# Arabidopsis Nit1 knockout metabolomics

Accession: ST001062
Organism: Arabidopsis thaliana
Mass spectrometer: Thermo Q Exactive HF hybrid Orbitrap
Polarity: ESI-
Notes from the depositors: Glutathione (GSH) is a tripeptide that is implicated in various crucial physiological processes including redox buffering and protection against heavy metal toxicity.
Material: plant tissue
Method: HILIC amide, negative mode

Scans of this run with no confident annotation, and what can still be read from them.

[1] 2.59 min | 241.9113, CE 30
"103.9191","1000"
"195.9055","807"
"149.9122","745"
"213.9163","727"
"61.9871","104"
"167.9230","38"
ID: Reads as inorganic or metal-containing ion. The spectrum may be mixed.

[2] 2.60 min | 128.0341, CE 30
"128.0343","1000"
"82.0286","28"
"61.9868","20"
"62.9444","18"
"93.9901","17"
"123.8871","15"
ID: Composition C5H6NO3-; not identified further. A better scan would help confirm this.

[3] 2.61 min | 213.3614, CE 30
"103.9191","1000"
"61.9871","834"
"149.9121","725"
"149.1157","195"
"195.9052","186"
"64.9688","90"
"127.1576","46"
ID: Reads as inorganic or metal-containing ion.

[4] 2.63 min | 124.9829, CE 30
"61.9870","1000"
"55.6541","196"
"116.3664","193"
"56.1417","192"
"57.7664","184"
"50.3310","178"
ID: Reads as inorganic or metal-containing ion. A better scan would help confirm this.

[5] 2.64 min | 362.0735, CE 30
"175.0240","1000" C6H7O6-
"115.0026","287" C4H3O4-
"72.9918","160" C2HO3-
"244.0464","136"
"71.0126","73" C3H3O2-
"84.0079","66" C3H2NO2-
"87.0075","53" C3H3O3-
"144.0291","52" C5H6NO4-
"59.0125","39"
"135.0290","34"
ID: Best ion formula, uncertain: C13H16NO11-.

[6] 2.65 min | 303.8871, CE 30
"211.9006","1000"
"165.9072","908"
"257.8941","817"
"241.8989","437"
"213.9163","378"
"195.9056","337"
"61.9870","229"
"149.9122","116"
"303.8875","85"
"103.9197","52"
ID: Reads as inorganic or metal-containing ion.

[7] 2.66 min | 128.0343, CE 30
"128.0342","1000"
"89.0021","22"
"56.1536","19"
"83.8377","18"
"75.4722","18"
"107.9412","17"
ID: Composition C5H6NO3-; not identified further. A better scan would help confirm this.

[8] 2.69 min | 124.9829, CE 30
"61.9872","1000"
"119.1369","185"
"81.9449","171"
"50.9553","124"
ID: Reads as inorganic or metal-containing ion.

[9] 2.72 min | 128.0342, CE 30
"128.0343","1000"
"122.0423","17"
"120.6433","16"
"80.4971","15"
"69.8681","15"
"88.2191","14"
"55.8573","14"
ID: Composition C5H6NO3-; not identified further. A better scan would help confirm this.

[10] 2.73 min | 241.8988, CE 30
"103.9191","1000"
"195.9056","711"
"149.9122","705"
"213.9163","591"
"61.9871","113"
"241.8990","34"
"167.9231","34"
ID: Reads as inorganic or metal-containing ion.

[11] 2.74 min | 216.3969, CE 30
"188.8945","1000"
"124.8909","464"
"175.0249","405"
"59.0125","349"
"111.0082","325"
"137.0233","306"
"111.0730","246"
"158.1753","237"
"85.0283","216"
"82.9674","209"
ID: No confident formula. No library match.

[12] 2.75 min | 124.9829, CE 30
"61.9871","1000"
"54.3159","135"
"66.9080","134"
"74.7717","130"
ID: Reads as inorganic or metal-containing ion. A better scan would help confirm this.

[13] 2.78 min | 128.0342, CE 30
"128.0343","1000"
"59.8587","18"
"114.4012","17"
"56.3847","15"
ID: Best ion formula, uncertain: C5H6NO3-. A better scan would help confirm this.

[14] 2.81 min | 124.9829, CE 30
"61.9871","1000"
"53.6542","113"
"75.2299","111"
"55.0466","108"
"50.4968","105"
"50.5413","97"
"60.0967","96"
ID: Reads as inorganic or metal-containing ion. A better scan would help confirm this.

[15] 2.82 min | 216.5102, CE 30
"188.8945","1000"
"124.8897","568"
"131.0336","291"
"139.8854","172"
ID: Reads as inorganic or metal-containing ion.

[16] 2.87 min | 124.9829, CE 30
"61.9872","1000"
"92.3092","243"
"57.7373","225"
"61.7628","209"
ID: Reads as inorganic or metal-containing ion. A better scan would help confirm this.

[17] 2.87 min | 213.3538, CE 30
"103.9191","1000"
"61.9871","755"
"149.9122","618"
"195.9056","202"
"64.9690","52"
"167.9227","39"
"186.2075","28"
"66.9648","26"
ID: Reads as inorganic or metal-containing ion.

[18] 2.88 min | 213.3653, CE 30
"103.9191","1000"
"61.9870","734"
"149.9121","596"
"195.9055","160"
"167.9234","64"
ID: Reads as inorganic or metal-containing ion.

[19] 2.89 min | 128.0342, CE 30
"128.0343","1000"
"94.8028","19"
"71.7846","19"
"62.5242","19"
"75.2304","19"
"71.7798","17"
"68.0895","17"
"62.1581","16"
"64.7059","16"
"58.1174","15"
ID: Best ion formula, uncertain: C5H6NO3-. A better scan would help confirm this.

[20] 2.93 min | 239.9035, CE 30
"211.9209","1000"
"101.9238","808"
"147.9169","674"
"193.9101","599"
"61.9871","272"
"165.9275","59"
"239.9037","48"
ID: Reads as inorganic or metal-containing ion.

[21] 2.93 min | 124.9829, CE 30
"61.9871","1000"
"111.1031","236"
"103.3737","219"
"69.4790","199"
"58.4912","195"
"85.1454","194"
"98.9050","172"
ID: Reads as inorganic or metal-containing ion. A better scan would help confirm this.

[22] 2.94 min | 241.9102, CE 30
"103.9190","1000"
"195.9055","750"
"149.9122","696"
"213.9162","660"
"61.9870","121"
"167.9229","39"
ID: Reads as inorganic or metal-containing ion. The spectrum may be mixed.

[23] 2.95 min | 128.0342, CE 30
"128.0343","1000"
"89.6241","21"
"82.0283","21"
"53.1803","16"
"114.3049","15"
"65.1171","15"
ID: Composition C5H6NO3-; not identified further. A better scan would help confirm this.

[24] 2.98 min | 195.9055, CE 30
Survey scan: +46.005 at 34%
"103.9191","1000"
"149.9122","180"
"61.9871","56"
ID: Reads as inorganic or metal-containing ion.

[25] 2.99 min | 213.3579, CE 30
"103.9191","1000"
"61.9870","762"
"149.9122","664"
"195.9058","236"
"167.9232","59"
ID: Reads as inorganic or metal-containing ion.

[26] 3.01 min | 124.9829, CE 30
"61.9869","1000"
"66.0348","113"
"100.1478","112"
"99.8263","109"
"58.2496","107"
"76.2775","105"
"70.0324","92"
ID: Reads as inorganic or metal-containing ion. A better scan would help confirm this.

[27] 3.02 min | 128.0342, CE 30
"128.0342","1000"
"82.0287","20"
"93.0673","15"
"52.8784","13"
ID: Composition C5H6NO3-; not identified further. A better scan would help confirm this.

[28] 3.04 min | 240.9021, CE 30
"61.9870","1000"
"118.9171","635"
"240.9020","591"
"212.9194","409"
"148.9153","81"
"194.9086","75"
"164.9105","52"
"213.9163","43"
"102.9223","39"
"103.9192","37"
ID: Reads as inorganic or metal-containing ion.

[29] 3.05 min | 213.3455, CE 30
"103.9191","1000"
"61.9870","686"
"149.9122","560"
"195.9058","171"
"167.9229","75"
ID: Reads as inorganic or metal-containing ion.

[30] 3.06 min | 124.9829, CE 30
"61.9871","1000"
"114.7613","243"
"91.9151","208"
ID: Reads as inorganic or metal-containing ion. A better scan would help confirm this.
